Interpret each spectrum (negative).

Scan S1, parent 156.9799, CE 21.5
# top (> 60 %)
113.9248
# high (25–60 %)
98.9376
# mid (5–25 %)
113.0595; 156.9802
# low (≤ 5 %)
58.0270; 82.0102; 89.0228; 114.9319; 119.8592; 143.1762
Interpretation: Reads as inorganic or metal-containing ion. Estimated probability 0.80. Eluted at 892 s.

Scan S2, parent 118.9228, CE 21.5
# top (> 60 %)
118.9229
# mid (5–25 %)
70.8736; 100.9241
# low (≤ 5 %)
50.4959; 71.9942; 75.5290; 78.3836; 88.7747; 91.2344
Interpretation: Reads as inorganic or metal-containing ion. This scan alone may not settle the call. Estimated probability 0.78. Eluted at 893 s.

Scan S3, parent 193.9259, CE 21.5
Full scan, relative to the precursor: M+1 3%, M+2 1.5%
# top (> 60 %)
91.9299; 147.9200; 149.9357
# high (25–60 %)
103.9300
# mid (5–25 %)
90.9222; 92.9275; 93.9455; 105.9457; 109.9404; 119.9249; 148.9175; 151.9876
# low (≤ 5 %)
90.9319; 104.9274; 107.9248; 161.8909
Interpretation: Reads as inorganic or metal-containing ion. Estimated probability 0.80. Eluted at 894 s.

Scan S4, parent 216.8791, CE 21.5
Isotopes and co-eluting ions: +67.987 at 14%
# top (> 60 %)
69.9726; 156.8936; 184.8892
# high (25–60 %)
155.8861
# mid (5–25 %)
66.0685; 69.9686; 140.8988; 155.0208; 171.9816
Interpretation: Reads as inorganic or metal-containing ion. Estimated probability 0.80. Eluted at 894 s.

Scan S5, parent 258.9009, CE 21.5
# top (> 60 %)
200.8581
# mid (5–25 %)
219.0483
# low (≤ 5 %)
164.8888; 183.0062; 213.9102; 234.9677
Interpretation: Reads as inorganic or metal-containing ion. Estimated probability 0.65. Eluted at 894 s.

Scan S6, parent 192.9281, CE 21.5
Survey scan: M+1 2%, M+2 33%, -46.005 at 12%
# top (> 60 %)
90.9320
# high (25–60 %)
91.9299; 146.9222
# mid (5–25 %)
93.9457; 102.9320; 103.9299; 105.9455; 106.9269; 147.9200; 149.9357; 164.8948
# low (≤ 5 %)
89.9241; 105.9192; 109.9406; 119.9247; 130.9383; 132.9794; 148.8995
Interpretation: Reads as inorganic or metal-containing ion. Estimated probability 0.80. Eluted at 894 s.

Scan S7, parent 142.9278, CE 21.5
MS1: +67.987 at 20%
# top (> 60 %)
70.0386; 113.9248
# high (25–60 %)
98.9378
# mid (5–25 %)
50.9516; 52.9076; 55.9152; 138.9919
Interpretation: Reads as inorganic or metal-containing ion. Estimated probability 0.80. Eluted at 895 s.

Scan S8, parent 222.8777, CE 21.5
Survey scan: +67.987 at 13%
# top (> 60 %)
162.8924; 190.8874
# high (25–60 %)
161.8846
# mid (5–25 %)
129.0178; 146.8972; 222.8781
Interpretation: Reads as inorganic or metal-containing ion. Estimated probability 0.80. Eluted at 895 s.

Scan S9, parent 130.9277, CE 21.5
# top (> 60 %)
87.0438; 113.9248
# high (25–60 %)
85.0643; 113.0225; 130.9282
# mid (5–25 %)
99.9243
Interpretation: Reads as inorganic or metal-containing ion. Estimated probability 0.80. The spectrum may be mixed. Eluted at 895 s.

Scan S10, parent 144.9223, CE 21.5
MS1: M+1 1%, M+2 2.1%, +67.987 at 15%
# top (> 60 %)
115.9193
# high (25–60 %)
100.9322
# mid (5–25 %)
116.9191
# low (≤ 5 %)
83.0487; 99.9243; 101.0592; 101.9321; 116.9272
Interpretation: Reads as inorganic or metal-containing ion. Estimated probability 0.80. Eluted at 896 s.

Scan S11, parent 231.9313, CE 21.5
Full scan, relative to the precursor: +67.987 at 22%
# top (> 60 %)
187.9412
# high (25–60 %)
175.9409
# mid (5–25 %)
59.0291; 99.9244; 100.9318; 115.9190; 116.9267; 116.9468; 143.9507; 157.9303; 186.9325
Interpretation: Reads as inorganic or metal-containing ion. Estimated probability 0.80. Eluted at 896 s.

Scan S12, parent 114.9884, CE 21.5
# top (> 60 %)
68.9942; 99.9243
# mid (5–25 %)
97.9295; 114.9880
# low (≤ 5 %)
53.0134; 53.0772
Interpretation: Reads as inorganic or metal-containing ion. This scan alone may not settle the call. Estimated probability 0.78. The spectrum may be mixed. Eluted at 896 s.

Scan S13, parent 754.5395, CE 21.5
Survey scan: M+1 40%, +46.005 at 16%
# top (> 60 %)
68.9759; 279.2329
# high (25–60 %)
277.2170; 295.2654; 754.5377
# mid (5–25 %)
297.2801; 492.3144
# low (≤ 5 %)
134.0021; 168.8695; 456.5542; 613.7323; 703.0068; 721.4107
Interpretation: Ion formula probably C42H77NO8P-. Another ion of the same compound would help confirm this. Eluted at 896 s.

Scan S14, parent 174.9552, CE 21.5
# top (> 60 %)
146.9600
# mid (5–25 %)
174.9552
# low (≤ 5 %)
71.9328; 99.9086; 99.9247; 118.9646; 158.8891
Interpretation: Reads as inorganic or metal-containing ion. This scan alone may not settle the call. Estimated probability 0.78. Eluted at 897 s.

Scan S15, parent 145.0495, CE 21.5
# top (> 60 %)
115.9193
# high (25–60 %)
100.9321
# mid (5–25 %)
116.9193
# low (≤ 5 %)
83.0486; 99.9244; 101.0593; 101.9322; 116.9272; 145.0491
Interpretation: Reads as inorganic or metal-containing ion. Estimated probability 0.80. The spectrum may be mixed. Eluted at 898 s.

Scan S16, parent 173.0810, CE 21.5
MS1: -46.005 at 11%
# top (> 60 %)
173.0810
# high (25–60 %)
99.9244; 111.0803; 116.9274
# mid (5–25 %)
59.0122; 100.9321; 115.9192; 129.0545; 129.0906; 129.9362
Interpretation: Reads as inorganic or metal-containing ion. Estimated probability 0.80. Eluted at 898 s.

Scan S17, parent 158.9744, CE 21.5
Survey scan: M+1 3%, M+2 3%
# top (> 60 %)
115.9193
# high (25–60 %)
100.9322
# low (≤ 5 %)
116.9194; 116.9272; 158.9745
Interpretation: Reads as inorganic or metal-containing ion. Estimated probability 0.80. Eluted at 900 s.

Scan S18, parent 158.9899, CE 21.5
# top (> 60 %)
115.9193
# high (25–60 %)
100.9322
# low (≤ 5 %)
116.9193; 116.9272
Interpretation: Reads as inorganic or metal-containing ion. Estimated probability 0.80. The spectrum may be mixed. Eluted at 900 s.

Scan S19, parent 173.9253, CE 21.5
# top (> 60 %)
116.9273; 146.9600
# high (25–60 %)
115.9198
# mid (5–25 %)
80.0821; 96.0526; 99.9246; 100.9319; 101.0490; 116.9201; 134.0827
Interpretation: Reads as inorganic or metal-containing ion. Estimated probability 0.80. Eluted at 901 s.

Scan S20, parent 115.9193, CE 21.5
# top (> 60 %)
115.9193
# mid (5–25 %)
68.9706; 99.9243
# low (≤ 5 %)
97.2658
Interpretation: Reads as inorganic or metal-containing ion. This scan alone may not settle the call. Estimated probability 0.78. Eluted at 901 s.

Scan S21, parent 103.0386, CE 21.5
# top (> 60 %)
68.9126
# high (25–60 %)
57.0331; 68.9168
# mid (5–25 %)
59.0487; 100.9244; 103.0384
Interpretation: Neutral losses: CO2 to 59.0487, CH2O2 to 57.0331. Eluted at 904 s.

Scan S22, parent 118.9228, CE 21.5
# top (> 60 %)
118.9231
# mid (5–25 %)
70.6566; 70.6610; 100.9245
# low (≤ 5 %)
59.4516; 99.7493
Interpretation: Reads as inorganic or metal-containing ion. This scan alone may not settle the call. Estimated probability 0.78. The spectrum may be mixed. Eluted at 904 s.

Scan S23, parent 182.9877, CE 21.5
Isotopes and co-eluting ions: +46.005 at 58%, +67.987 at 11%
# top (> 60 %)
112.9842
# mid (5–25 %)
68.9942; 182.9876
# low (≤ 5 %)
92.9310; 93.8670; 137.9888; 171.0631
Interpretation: Reads as inorganic or metal-containing ion. This scan alone may not settle the call. Estimated probability 0.78. Eluted at 905 s.

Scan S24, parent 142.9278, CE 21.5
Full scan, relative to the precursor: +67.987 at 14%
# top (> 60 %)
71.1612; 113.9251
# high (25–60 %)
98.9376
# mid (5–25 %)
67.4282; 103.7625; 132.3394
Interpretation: Reads as inorganic or metal-containing ion. This scan alone may not settle the call. Estimated probability 0.78. Eluted at 905 s.

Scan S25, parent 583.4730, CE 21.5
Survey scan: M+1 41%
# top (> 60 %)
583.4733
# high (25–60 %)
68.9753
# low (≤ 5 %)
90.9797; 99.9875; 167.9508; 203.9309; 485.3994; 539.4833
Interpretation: Neutral losses: CO2 to 539.4833. Ion formula probably C38H63O4-. This scan alone may not settle the call. Eluted at 907 s.

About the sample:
Species: Solanum lycopersicum
Acquired on: Thermo Q Exactive Plus Orbitrap
This injection: treatment: hypoxia (48 h waterlogging); extract: isopropanol/chloroform/methanol lipid extraction; strain: Moneymaker; material: roots; method: C30 reversed phase, negative mode; chromatography: Reversed phase; Thermo Accucore C30 (150 x 2.1mm,2.6um)
Dataset: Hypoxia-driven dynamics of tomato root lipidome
